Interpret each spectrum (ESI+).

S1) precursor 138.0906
strong (>30%): 121.063 [C8H9O+ loss of NH3] 138.091 [C8H12NO+ (precursor)]
medium (5-30%): 122.069 122.042
weak (<5%): 121.014 98.958 121.037 135.030 123.025
Composition C8H12NO+; not identified further. This scan alone may not settle the call. (p = 0.98). RT 0.5 min.

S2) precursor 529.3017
strong (>30%): 177.053 [C10H9O3+] 265.154 [C14H21N2O3+]
medium (5-30%): 145.027 [C9H5O2+] 178.059 266.165 [C17H20N3+] 441.023 239.012 215.021 370.050 267.004 230.982 265.106
weak (<5%): 248.996 493.289 197.012 181.085 149.060 248.132 267.158 527.030 177.010 265.047 287.115 185.041 304.971 130.055 371.030 525.847 392.702 251.031 331.685 256.990 284.989 375.087 527.113 217.150
Tentative composition C28H41N4O6+. (p = 0.58). RT 1.5 min.

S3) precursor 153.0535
strong (>30%): 153.054 [C8H9O3+ (precursor)] 121.028 [C7H5O2+ loss of CH4O]
medium (5-30%): 97.992
Tentative composition C8H9O3+. Possibly formed in the source. (p = 0.50). RT 1.9 min.

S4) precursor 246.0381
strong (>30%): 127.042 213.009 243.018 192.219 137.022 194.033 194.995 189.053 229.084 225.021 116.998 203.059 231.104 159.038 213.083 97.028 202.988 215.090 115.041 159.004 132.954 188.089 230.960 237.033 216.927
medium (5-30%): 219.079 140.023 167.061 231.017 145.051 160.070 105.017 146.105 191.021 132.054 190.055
Neutral losses: C2H8NO4P to 105.017. Low-mass fragments fit 105.017 C3H5O4+. No formula scored well. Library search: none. RT 2.3 min.

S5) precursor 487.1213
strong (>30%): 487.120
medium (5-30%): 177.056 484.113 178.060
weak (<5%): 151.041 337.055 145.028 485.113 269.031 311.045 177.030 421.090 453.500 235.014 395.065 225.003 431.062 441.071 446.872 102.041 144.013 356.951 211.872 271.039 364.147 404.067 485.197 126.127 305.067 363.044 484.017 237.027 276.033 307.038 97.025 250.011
Tentative composition C22H24NaO11+. RT 2.5 min.

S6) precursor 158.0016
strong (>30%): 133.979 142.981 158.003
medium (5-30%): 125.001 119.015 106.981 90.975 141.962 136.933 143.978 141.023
Likely inorganic or metal-containing ion. (p = 0.80). RT 5.4 min.

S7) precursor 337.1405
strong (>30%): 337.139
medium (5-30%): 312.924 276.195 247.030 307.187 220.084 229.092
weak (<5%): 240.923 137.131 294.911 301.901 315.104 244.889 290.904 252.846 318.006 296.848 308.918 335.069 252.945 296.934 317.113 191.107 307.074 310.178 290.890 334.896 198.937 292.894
Composition C19H22NaO4+; not identified further. Another ion of the same compound would help confirm this. RT 5.7 min.

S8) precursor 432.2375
strong (>30%): 119.085 [C9H11+] 415.213 [C24H31O6+ loss of NH3] 135.081
medium (5-30%): 281.137 [C15H21O5+] 368.894 107.086 [C8H11+] 389.876 417.219 274.900 111.047 387.854 276.941 369.874 233.072 239.051 85.028 [C4H5O2+] 120.090 367.146 227.113 334.951 401.195 [C23H29O6+ loss of CH5N] 87.044 [C4H7O2+] 398.001
weak (<5%): 297.938 430.058 327.109 161.012 315.106 319.882 385.901 137.086 269.997 328.946 415.156 279.128 407.062
Tentative composition C24H34NO6+. (p = 0.84). RT 6.1 min.

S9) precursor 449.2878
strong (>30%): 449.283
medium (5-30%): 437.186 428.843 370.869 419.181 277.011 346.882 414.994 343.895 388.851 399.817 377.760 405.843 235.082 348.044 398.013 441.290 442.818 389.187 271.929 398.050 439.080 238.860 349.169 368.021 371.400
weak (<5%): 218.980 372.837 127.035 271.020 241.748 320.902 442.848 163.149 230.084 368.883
Composition C24H42NaO6+; not identified further. Another ion of the same compound would help confirm this. RT 7.5 min.

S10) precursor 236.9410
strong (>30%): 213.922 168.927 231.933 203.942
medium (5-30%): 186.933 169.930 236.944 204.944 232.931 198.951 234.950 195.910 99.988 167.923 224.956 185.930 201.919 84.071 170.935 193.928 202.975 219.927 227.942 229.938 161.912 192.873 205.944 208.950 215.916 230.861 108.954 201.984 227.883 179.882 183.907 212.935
Likely inorganic or metal-containing ion. This scan alone may not settle the call. (p = 0.75). RT 15.0 min.

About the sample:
Organism: Citrus sinensis
MS platform: maXis 4G
Preparation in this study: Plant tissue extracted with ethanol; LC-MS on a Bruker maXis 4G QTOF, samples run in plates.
Sample: health: Sick; genotype: rootstock: 897 (Cleo x Flying Dragon Trifoliate); material: Budwood; strain: Ruby Red; hlb disease rating: 4.5
Title: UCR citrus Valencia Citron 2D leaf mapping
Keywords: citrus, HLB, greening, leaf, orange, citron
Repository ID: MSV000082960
